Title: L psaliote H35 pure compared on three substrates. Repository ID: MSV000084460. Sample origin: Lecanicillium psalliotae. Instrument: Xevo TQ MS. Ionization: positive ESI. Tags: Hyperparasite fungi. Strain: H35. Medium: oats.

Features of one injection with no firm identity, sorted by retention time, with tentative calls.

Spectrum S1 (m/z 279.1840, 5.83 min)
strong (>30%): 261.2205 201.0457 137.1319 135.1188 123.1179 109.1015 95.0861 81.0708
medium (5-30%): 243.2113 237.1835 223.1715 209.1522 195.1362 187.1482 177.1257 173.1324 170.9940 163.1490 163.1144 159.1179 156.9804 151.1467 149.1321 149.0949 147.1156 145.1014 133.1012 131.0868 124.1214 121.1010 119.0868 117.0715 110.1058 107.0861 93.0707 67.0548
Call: Fragments with one fitting formula: 149.1321 C11H17+, 121.1010 C9H13+, 109.1015 C8H13+, 95.0861 C7H11+, 67.0548 C5H7+.

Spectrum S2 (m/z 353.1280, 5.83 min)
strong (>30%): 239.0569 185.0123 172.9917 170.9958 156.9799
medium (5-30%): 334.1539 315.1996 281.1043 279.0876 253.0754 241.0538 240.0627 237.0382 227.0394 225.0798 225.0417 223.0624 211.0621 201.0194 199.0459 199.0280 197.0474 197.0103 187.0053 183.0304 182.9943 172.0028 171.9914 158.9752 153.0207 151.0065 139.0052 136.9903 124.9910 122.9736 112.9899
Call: Probably not a sample metabolite as such: calcium adduct ion, CaC17H24NO3Na+.

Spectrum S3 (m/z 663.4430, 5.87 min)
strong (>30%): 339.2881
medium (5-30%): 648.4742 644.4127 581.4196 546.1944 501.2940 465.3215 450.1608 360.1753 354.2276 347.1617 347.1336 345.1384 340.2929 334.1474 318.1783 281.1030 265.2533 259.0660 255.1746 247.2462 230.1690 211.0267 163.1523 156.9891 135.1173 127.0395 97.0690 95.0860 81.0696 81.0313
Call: Fragments with one fitting formula: 135.1173 C10H15+, 127.0395 C6H7O3+, 95.0860 C7H11+, 81.0696 C6H9+.

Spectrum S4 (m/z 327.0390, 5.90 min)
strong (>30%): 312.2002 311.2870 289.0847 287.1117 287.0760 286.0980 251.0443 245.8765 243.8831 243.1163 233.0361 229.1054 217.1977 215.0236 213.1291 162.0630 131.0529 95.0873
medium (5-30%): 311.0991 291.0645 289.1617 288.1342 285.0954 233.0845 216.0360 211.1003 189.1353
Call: Likely inorganic or metal-containing ion. This scan alone may not settle the call.

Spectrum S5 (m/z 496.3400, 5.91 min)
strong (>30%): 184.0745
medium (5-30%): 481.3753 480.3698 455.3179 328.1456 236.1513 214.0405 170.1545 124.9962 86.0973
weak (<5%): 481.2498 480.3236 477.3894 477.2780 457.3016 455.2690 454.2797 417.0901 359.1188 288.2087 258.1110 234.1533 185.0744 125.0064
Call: The ion is C24H51NO7P+. This scan alone may not settle the call.

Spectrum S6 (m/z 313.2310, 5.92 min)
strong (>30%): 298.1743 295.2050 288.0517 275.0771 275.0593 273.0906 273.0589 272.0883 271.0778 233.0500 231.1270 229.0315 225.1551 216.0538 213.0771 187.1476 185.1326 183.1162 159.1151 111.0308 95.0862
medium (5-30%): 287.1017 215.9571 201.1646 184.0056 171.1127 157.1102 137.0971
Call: Fragments with one fitting formula: 137.0971 C9H13O+, 95.0862 C7H11+.

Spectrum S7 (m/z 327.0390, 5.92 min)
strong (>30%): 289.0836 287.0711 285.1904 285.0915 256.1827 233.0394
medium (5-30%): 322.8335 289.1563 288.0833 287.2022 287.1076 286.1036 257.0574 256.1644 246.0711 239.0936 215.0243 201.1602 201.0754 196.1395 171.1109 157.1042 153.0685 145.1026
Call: Likely inorganic or metal-containing ion. This scan alone may not settle the call.

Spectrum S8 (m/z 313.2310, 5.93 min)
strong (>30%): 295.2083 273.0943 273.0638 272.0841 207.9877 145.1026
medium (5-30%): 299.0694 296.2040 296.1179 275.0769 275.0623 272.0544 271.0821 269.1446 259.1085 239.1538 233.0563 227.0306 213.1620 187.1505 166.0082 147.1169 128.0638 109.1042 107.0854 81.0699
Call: Losses from the precursor: NH3 to 296.2040. Fragments with one fitting formula: 107.0854 C8H11+, 81.0699 C6H9+.

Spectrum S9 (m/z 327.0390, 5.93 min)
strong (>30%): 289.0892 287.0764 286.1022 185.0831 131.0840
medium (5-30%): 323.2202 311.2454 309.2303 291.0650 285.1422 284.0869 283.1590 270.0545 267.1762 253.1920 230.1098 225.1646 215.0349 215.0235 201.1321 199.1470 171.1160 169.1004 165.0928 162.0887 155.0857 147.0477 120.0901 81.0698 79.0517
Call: Likely inorganic or metal-containing ion. This scan alone may not settle the call.

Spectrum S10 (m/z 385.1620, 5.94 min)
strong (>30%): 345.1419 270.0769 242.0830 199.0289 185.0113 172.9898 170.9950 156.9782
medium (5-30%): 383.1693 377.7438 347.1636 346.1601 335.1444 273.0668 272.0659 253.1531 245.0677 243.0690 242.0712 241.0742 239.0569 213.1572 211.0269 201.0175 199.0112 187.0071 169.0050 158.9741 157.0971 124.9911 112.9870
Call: Best ion formula, uncertain: C20H26NaO6+. This scan alone may not settle the call.

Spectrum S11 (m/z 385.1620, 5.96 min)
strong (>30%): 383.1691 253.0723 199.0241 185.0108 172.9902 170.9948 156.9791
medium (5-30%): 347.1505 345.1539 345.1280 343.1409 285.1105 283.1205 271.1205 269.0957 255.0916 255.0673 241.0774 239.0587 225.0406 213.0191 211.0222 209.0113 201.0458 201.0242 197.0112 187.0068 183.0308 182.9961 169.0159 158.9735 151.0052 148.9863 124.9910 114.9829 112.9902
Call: Best ion formula, uncertain: C20H26NaO6+. This scan alone may not settle the call.

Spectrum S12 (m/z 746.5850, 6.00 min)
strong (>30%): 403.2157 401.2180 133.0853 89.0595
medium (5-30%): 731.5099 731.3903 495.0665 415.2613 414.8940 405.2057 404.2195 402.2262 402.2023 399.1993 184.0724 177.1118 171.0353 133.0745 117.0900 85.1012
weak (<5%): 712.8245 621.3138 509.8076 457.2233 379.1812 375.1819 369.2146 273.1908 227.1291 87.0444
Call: Fragments with one fitting formula: 89.0595 C4H9O2+, 85.1012 C6H13+.

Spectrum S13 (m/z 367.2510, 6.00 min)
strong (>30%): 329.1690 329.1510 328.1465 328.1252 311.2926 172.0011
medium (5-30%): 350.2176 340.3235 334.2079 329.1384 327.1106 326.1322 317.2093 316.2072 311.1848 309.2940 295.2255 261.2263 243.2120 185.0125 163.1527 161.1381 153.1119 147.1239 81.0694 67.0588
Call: Fragments with one fitting formula: 147.1239 C5H15N4O+, 81.0694 C6H9+.

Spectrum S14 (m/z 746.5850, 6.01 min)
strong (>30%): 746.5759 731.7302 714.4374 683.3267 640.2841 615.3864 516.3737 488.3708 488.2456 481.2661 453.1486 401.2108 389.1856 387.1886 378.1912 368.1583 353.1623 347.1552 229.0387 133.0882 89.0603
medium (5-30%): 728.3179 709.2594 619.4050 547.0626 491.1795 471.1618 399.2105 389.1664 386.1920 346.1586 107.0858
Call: Fragments with one fitting formula: 107.0858 C8H11+, 89.0603 C4H9O2+.

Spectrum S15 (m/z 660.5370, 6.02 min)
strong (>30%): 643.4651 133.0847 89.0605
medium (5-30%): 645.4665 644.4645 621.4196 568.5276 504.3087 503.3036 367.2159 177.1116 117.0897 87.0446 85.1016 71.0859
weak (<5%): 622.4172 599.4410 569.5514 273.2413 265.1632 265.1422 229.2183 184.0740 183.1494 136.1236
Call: Fragments with one fitting formula: 89.0605 C4H9O2+, 87.0446 C4H7O2+, 85.1016 C6H13+, 71.0859 C5H11+.

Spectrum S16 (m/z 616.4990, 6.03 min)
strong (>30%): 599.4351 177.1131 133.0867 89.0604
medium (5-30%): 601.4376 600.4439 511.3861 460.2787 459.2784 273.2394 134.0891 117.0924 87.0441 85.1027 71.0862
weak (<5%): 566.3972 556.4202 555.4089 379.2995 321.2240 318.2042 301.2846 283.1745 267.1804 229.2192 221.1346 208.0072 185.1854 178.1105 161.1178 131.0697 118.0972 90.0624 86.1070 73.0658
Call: Fragments with one fitting formula: 133.0867 C6H13O3+, 89.0604 C4H9O2+, 87.0441 C4H7O2+, 71.0862 C5H11+.
